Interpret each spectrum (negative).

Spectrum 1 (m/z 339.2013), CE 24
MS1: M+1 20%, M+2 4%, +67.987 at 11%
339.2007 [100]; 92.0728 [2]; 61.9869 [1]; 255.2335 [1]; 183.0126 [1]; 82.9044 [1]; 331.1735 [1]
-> Best ion formula, uncertain: C19H31O3S-. A better scan would help confirm this. Retention time: 833 s.

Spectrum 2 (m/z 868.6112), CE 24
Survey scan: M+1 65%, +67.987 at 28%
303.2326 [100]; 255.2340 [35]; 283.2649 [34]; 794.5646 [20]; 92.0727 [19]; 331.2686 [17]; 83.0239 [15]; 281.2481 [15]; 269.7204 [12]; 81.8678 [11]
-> Composition C48H87NO10P-; not identified further. Estimated probability 0.92. Retention time: 836 s.
Annotated peaks: 303.2326 C20H31O2-; 283.2649 C18H35O2-; 281.2481 C18H33O2-; 255.2340 C16H31O2-; 92.0727 C3H10NO2-

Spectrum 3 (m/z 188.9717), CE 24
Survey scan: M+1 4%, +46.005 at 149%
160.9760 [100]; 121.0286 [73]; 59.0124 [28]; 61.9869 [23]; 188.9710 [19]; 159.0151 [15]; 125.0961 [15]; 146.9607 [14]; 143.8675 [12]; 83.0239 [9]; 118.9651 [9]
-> Precursor loses CO to 160.9760, C2H2O to 146.9607. No confident formula. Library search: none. Retention time: 831 s.

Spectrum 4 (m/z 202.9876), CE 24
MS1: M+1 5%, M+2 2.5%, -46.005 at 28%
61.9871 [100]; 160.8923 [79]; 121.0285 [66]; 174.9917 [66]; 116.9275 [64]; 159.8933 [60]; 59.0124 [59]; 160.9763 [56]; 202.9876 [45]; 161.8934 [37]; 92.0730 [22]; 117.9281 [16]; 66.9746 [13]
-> Reads as inorganic or metal-containing ion. A better scan would help confirm this. Estimated probability 0.78. Retention time: 833 s.

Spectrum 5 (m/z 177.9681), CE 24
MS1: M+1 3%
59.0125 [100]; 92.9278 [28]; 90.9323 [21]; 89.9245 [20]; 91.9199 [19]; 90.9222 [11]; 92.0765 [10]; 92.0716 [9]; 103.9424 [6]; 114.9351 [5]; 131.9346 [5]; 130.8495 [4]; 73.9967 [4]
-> Reads as inorganic or metal-containing ion. Estimated probability 0.80. Retention time: 832 s.

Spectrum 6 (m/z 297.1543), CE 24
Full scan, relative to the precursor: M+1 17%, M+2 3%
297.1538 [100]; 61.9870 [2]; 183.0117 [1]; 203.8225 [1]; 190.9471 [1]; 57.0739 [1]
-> Composition C16H25O3S-; not identified further. A better scan would help confirm this. Retention time: 839 s.

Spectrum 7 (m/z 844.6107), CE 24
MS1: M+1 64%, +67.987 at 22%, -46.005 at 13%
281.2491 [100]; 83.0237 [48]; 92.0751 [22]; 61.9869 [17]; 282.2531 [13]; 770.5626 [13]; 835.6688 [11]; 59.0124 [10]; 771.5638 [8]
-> Composition C46H87NO10P-; not identified further. Retention time: 832 s.

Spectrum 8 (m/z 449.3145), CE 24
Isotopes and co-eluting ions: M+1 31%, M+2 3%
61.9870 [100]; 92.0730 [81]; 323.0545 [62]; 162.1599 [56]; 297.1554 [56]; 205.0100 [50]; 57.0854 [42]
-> Best ion formula, uncertain: C23H45O8-. Possibly formed in the source. Much of the strong signal is not assigned to this ion. Retention time: 840 s.

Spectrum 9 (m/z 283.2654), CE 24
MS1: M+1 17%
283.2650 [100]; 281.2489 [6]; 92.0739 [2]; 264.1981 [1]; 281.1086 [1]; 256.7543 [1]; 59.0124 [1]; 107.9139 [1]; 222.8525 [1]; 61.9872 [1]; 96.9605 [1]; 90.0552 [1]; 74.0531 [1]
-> Composition C18H35O2-; not identified further. A better scan would help confirm this. Retention time: 840 s.

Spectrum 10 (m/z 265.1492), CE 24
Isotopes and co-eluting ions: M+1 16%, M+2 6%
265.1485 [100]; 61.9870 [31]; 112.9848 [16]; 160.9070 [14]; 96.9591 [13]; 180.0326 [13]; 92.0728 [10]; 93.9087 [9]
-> Composition C12H25O4S-; not identified further. A better scan would help confirm this. Retention time: 838 s.

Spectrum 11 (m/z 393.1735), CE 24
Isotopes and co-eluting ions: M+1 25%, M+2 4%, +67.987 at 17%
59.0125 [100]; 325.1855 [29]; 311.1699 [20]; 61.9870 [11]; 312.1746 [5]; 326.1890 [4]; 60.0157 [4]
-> Best ion formula, uncertain: C19H30NaO5S-. Another ion of the same compound would help confirm this. Retention time: 831 s.

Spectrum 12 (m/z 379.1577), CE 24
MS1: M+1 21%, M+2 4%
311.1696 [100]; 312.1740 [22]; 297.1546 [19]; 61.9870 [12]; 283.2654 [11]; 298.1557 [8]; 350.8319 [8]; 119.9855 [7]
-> Best ion formula, uncertain: C18H28NaO5S-. Another ion of the same compound would help confirm this. Estimated probability 0.74. Retention time: 831 s.
Annotated peaks: 311.1696 C17H27O3S- loss of CHNaO2

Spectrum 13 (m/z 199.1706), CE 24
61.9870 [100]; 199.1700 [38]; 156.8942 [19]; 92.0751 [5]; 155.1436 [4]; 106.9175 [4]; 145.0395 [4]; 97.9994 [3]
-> Reads as inorganic or metal-containing ion. Estimated probability 0.80. The spectrum may be mixed. Retention time: 838 s.

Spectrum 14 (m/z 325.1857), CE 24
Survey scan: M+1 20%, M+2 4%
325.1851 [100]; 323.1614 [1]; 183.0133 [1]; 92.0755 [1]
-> Composition C18H29O3S-; not identified further. A better scan would help confirm this. Retention time: 837 s.

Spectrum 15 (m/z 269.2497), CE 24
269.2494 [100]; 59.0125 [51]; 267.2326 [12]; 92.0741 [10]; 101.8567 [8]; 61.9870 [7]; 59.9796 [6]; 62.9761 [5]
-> Composition C17H33O2-; not identified further. The spectrum may be mixed. Retention time: 832 s.

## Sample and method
Source: Homo sapiens
Mass spectrometer: Thermo Q Exactive Orbitrap
Study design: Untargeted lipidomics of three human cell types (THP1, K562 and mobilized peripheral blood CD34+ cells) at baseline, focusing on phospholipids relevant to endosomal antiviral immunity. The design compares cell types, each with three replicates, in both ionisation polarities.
Run details: strain: mobilized peripheral blood CD34+ cells; material: cultured cells; chromatography: Reversed phase; ACQUITY UPLC HSS T3 (150 x 2.1mm,1.8um); group: mPB-CD34+
Title: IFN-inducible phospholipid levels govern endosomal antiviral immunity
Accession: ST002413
